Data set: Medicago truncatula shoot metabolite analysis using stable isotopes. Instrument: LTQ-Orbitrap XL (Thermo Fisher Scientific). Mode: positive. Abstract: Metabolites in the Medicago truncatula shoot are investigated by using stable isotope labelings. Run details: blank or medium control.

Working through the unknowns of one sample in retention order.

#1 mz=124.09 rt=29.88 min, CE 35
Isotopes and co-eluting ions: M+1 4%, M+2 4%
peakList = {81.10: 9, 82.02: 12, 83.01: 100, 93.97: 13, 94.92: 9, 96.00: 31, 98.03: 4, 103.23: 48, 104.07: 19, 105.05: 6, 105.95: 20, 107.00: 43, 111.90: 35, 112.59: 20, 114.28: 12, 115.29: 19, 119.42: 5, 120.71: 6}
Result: Ion formula probably C6H10N3+. The call may need more than this one scan.

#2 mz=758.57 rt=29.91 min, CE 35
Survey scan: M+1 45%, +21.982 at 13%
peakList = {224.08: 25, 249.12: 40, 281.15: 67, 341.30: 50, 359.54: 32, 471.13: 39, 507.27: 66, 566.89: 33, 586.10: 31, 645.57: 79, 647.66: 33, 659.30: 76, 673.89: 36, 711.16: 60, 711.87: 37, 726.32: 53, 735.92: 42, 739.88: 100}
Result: Ion formula probably C42H81NO8P+. The call may need more than this one scan.

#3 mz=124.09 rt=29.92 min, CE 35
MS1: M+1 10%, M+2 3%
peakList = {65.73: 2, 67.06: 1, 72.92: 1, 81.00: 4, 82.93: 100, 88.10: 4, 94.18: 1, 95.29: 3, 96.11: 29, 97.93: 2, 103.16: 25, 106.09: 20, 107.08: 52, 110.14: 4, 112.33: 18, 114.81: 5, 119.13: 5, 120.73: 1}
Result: Ion formula probably C6H10N3+. The call may need more than this one scan.

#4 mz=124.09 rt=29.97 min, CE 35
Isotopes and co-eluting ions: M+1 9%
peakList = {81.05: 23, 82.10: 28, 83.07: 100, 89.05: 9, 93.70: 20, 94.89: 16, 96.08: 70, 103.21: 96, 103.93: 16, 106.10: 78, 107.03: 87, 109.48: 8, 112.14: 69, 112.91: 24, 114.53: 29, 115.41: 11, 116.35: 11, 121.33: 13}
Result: Ion formula probably C6H10N3+. The call may need more than this one scan.

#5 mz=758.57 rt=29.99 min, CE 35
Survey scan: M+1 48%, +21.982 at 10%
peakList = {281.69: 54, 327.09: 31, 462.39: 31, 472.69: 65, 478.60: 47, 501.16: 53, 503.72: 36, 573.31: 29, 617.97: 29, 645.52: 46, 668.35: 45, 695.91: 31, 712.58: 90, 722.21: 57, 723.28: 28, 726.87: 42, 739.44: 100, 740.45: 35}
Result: Ion formula probably C42H81NO8P+. The call may need more than this one scan.

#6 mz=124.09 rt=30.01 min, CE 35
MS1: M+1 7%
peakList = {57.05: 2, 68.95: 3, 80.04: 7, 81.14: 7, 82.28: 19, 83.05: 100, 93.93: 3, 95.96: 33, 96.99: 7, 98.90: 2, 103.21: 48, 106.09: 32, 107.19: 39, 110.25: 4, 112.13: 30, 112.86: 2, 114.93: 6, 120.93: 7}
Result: Ion formula probably C6H10N3+. The call may need more than this one scan.

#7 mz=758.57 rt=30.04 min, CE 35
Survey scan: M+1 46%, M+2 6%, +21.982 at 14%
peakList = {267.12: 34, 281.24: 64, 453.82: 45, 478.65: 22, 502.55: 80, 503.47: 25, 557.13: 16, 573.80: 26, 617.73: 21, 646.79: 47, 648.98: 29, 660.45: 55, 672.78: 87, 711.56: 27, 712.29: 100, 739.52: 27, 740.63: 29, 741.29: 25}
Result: Ion formula probably C42H81NO8P+. The call may need more than this one scan.

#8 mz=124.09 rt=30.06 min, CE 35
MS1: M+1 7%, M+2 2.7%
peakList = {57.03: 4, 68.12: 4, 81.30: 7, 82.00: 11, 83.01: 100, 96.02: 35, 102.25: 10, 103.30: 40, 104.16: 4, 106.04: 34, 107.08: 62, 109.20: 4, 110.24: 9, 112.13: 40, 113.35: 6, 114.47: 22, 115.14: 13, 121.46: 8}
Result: Ion formula probably C6H10N3+. The call may need more than this one scan.

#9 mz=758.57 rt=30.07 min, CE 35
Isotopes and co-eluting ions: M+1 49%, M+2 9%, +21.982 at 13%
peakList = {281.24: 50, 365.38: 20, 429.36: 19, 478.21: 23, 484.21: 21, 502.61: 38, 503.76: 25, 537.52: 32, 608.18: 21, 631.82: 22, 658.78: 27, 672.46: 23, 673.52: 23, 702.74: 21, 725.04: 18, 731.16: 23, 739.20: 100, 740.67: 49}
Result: Ion formula probably C42H81NO8P+. The call may need more than this one scan.

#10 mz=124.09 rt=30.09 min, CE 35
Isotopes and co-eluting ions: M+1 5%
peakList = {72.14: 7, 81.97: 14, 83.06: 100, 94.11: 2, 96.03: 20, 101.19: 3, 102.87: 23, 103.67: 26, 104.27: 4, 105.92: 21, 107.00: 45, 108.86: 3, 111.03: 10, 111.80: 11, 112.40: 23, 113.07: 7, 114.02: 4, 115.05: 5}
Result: Ion formula probably C6H10N3+. The call may need more than this one scan.

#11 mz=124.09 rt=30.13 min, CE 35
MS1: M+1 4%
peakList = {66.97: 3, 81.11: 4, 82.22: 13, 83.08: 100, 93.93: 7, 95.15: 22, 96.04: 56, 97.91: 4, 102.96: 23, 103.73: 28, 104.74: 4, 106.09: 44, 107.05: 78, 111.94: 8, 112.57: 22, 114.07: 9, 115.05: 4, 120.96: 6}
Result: Ion formula probably C6H10N3+. The call may need more than this one scan.

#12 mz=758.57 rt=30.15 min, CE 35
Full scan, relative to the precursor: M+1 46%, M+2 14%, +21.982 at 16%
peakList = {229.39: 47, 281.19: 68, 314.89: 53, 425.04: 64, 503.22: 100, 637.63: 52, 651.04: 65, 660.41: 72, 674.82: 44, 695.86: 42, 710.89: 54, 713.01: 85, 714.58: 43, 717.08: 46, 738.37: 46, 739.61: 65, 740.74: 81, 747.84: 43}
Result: Ion formula probably C42H81NO8P+. The call may need more than this one scan.

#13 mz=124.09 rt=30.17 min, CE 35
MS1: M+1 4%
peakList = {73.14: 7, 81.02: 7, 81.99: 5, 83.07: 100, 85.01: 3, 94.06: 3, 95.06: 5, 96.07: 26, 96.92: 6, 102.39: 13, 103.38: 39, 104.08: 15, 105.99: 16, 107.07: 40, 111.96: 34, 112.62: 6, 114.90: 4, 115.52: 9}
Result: Ion formula probably C6H10N3+. The call may need more than this one scan.

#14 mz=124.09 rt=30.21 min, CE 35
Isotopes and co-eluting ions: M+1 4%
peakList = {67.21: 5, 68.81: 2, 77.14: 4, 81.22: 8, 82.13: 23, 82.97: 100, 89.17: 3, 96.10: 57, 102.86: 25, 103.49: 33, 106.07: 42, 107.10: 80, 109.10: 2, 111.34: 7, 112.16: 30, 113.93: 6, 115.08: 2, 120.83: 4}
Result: Ion formula probably C6H10N3+. The call may need more than this one scan.

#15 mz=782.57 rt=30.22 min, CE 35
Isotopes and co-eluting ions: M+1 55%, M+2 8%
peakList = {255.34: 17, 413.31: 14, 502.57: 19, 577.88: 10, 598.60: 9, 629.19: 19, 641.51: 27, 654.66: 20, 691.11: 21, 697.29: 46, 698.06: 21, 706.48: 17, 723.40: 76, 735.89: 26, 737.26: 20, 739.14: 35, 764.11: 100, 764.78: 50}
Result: Ion formula probably C44H81NO8P+. The call may need more than this one scan.

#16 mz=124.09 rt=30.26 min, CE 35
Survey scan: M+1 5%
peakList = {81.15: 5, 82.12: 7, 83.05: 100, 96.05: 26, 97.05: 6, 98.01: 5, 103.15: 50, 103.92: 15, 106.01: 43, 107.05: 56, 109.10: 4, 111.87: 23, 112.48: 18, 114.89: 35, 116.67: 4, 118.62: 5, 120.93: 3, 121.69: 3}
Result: Ion formula probably C6H10N3+. The call may need more than this one scan.

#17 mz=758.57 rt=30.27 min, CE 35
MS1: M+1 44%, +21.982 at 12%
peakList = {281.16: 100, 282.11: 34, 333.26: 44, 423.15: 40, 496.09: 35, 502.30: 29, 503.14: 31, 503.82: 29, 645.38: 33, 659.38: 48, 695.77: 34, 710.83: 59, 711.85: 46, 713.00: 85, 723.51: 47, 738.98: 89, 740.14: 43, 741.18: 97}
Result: Ion formula probably C42H81NO8P+. The call may need more than this one scan.

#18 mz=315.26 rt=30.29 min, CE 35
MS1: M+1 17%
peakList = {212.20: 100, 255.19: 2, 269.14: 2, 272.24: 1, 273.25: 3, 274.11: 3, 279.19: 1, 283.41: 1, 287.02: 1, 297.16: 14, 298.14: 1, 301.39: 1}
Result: Ion formula probably C17H35N2O3+. The call may need more than this one scan.

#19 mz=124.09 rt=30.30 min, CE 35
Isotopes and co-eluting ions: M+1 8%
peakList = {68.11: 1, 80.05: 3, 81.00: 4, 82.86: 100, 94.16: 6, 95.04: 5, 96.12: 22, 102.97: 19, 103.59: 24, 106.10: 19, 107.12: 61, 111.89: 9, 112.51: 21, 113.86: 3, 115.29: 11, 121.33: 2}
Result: Ion formula probably C6H10N3+. The call may need more than this one scan.

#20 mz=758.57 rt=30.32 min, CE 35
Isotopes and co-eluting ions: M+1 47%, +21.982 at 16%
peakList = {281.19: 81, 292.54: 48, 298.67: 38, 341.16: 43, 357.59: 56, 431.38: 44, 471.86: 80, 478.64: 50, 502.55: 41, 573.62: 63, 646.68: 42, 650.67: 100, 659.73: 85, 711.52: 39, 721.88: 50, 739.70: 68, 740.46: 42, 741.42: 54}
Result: Ion formula probably C42H81NO8P+. The call may need more than this one scan.

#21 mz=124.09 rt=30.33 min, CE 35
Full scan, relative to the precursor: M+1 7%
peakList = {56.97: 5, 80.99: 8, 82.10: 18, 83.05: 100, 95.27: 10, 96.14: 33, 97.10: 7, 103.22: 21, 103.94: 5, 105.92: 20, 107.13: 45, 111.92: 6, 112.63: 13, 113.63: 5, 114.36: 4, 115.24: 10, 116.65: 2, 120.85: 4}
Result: Ion formula probably C6H10N3+. The call may need more than this one scan.

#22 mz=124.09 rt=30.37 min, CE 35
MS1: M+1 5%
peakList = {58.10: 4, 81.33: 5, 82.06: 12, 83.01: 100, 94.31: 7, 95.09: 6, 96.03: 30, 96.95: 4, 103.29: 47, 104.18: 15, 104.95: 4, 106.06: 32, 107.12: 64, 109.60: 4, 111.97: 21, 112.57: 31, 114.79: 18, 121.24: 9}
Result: Ion formula probably C6H10N3+. The call may need more than this one scan.

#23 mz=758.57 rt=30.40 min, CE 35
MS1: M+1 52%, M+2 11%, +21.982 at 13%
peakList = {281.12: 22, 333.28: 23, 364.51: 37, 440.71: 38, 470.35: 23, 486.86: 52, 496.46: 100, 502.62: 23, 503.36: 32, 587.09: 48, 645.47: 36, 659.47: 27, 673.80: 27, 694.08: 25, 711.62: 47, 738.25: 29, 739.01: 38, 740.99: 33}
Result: Ion formula probably C42H81NO8P+. The call may need more than this one scan.

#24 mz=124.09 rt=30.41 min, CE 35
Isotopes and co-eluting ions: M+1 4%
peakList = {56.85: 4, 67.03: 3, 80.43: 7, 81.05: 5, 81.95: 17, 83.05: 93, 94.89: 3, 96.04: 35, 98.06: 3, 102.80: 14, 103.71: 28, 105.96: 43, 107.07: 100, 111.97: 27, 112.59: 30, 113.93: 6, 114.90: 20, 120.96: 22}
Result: Ion formula probably C6H10N3+. The call may need more than this one scan.

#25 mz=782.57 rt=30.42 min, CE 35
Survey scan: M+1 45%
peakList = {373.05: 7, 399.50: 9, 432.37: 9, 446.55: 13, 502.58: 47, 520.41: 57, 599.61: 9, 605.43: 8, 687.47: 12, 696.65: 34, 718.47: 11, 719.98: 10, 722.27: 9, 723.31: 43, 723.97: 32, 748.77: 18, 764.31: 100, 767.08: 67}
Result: Ion formula probably C44H81NO8P+. The call may need more than this one scan.
